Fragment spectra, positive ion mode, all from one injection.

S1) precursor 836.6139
653.5484:100 146.9821:98[C2H5NaO4P+] 631.5668:54 184.0738:34 777.5425:26[C43H79NaO8P+ (loss of C3H9N)] 836.6155:9[C46H88NNaO8P+ precursor] 467.2545:6[C23H41NaO6P+] 293.2846:3 495.2853:2 265.2526:2
Identity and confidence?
Ion C46H88NNaO8P+, likely [M+Na]+ of C46H88NO8P; structure open. A better scan would help confirm this. Confidence 0.82. RT = 59.2 min

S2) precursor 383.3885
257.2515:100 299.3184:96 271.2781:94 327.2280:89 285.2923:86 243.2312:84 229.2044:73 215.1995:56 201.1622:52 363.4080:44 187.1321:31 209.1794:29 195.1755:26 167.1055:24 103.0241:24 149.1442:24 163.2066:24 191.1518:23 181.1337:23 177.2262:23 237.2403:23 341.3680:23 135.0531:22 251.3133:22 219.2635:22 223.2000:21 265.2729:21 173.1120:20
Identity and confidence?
Tentative composition C25H51O2+. A better scan would help confirm this. Much of the strong signal is not assigned to this ion. RT = 59.7 min

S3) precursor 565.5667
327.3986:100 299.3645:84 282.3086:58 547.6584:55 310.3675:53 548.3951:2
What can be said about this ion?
Tentative composition C36H73N2O2+. A better scan would help confirm this. Much of the strong signal is not assigned to this ion. RT = 60.2 min

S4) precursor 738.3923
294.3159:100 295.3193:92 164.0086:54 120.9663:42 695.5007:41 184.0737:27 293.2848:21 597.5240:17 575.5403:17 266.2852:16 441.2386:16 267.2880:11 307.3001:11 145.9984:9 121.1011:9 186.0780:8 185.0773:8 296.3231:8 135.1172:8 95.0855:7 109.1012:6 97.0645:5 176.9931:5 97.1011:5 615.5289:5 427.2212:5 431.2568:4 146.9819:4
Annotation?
Fragments with one fitting formula: 135.1172 C10H15+, 121.1011 C9H13+, 109.1012 C8H13+, 97.1011 C7H13+, 95.0855 C7H11+. RT = 59.5 min

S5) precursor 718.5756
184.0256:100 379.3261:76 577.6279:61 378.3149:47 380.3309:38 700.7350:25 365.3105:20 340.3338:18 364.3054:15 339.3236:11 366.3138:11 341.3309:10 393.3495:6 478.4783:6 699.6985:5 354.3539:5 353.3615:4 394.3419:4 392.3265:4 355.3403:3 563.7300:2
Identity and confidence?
Tentative composition C40H81NO7P+. A better scan would help confirm this. RT = 59.1 min

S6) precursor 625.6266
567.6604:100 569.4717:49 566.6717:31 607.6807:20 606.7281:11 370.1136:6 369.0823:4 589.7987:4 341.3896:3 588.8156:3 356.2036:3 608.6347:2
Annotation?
Reads as inorganic or metal-containing ion. A better scan would help confirm this. Confidence 0.78. RT = 60.3 min

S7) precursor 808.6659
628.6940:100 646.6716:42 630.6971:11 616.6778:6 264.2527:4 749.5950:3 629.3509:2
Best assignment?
Composition C48H90NO8+; not identified further. A better scan would help confirm this. RT = 60.4 min

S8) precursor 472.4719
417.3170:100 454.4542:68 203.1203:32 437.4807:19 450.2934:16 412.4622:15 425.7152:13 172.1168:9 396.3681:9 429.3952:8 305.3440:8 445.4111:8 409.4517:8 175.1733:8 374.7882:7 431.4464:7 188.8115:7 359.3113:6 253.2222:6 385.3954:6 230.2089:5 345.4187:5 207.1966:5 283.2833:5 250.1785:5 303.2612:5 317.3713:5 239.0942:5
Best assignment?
Tentative composition C29H62NO3+. A better scan would help confirm this. Much of the strong signal is not assigned to this ion. RT = 59.8 min

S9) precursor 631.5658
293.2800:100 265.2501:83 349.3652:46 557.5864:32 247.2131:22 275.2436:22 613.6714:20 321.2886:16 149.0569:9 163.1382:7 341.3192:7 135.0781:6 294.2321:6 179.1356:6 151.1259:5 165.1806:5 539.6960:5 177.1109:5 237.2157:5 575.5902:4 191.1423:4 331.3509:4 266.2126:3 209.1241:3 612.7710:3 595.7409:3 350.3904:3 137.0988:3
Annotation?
Tentative composition C41H75O4+. RT = 59.2 min

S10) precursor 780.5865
388.2936:100 389.2972:65 387.2903:54[C25H39O3+] 391.3217:49[C25H43O3+] 146.9821:37 363.2905:25[C23H39O3+] 639.5724:24[C43H75O3+ (loss of C2H8NO4P)] 393.2970:23 184.0738:22[C5H15NO4P+] 721.5161:21[C42H74O7P+ (loss of C3H9N)] 95.0855:21[C7H11+] 93.0698:16[C7H9+] 392.2934:16[C20H43NO4P+] 295.3195:16 91.0542:15[C7H7+] 121.1013:14[C9H13+] 119.0857:14[C9H11+] 294.3162:14[C20H40N+] 107.0856:13[C8H11+] 109.1013:12[C8H13+] 394.2998:12 131.0860:11[C10H11+] 105.0700:10[C8H9+] 133.1014:10[C10H13+] 135.1173:10[C10H15+] 356.2951:10[C24H38NO+] 390.2772:9[C20H41NO4P+] 145.1016:8[C11H13+]
What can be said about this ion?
Tentative composition C45H83NO7P+. A better scan would help confirm this. Confidence 0.57. RT = 59.4 min

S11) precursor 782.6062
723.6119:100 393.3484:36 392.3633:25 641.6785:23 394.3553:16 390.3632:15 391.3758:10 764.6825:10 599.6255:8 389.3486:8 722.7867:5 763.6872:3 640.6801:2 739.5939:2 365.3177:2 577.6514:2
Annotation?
Tentative composition C45H85NO7P+. A better scan would help confirm this. RT = 60.1 min

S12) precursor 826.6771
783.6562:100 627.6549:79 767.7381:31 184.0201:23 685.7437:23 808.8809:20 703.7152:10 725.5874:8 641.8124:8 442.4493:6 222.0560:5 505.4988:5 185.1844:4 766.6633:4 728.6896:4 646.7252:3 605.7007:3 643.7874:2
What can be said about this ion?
Tentative composition C48H92NO9+. A better scan would help confirm this. RT = 60.4 min

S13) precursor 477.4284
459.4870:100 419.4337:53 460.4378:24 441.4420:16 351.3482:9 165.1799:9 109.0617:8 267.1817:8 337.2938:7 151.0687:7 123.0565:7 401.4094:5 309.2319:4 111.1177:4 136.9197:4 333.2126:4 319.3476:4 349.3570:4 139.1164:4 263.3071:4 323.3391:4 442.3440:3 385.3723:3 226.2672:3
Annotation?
Tentative composition C29H58NaO3+. This ion alone may not settle the call. RT = 59.8 min

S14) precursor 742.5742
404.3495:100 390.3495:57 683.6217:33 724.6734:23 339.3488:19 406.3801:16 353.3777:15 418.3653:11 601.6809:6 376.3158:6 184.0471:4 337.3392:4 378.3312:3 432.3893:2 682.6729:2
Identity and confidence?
Tentative composition C42H81NO7P+. A better scan would help confirm this. RT = 59.5 min

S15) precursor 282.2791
282.2797:100[C18H36NO+ precursor] 247.2426:33[C18H31+ (loss of H2O + NH3)] 265.2531:30[C18H33O+ (loss of NH3)] 97.1011:13[C7H13+ (loss of C11H23NO)] 135.1171:11[C10H15+ (loss of C8H21NO)] 114.0914:10[C6H12NO+ (loss of C12H24)] 149.1327:10[C11H17+ (loss of C7H19NO)] 111.1170:9[C8H15+ (loss of C10H21NO)] 128.1072:9[C7H14NO+ (loss of C11H22)] 95.0854:8[C7H11+ (loss of C11H25NO)] 163.1484:7 121.1013:7[C9H13+ (loss of C9H23NO)] 109.1012:7[C8H13+ (loss of C10H23NO)] 142.1229:6[C8H16NO+ (loss of C10H20)] 100.0756:6[C5H10NO+ (loss of C13H26)] 177.1642:5 156.1386:5[C9H18NO+ (loss of C9H18)] 139.1120:5[C9H15O+ (loss of C9H21N)] 123.1170:5[C9H15+ (loss of C9H21NO)] 125.0962:5[C8H13O+ (loss of C10H23N)] 111.0805:4[C7H11O+ (loss of C11H25N)] 170.1544:4[C10H20NO+ (loss of C8H16)] 191.1800:4 97.0647:3[C6H9O+ (loss of C12H27N)] 184.1698:3[C11H22NO+ (loss of C7H14)] 153.1276:3[C10H17O+ (loss of C8H19N)] 198.1856:3[C12H24NO+ (loss of C6H12)] 125.1327:3[C9H17+ (loss of C9H19NO)]
Best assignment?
A weak lead: FA 18:1 amide, C18H35NO, [M+H]+. Confidence 0.61. RT = 60.0 min

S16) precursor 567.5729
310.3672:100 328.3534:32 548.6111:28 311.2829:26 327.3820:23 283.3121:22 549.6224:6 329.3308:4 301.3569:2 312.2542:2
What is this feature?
Tentative composition C36H73N2O2+. What was isolated is the M+2 isotope of that ion. RT = 60.3 min

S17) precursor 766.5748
406.3325:100[C25H44NO3+] 707.5469:24 361.2924:24 748.5991:13 625.5749:7 668.5446:7 392.3198:3 642.6466:3 378.2612:3 183.9698:3 723.5511:3
Identity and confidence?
Tentative composition C44H81NO7P+. Confidence 0.70. RT = 60.0 min

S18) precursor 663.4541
495.2665:100[C30H40O4P+ (loss of C12H24)] 551.3298:71[C34H48O4P+ (loss of C8H16)] 607.3923:19[C38H56O4P+ (loss of C4H8)] 439.2038:13[C26H32O4P+]
What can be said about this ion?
[M+H]+ of C42H63O4P; probably Tris(2,4-di-tert-butylphenyl)phosphate, CC(C)(C)c1ccc(OP(=O)(Oc2ccc(C(C)(C)C)cc2C(C)(C)C)Oc2ccc(C(C)(C)C)cc2C(C)(C)C)c(C(C)(C)C)c1 or a near isomer. Likely class: Organic phosphoric acids and derivatives. Confidence 0.75. RT = 59.7 min.
Structure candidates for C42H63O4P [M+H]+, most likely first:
Tris(2,4-di-tert-butylphenyl)phosphate, CC(C)(C)c1ccc(OP(=O)(Oc2ccc(C(C)(C)C)cc2C(C)(C)C)Oc2ccc(C(C)(C)C)cc2C(C)(C)C)c(C(C)(C)C)c1: 0.40
tris(3,5-ditert-butylphenyl) phosphate, CC(C)(C)c1cc(OP(=O)(Oc2cc(C(C)(C)C)cc(C(C)(C)C)c2)Oc2cc(C(C)(C)C)cc(C(C)(C)C)c2)cc(C(C)(C)C)c1: 0.04
none of these: 0.56

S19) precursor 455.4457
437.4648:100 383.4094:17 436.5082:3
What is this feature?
Tentative composition C29H59O3+. A better scan would help confirm this. Much of the strong signal is not assigned to this ion. RT = 59.7 min

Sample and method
Species: Homo sapiens
Acquired on: LTQ Orbitrap Velos
Preparation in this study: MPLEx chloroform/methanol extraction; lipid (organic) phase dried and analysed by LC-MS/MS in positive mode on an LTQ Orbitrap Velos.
Run details: treatment: mock infection; method: lipidomics, positive mode; material: Calu-3 2B4 cells; time: 12 hours
Dataset: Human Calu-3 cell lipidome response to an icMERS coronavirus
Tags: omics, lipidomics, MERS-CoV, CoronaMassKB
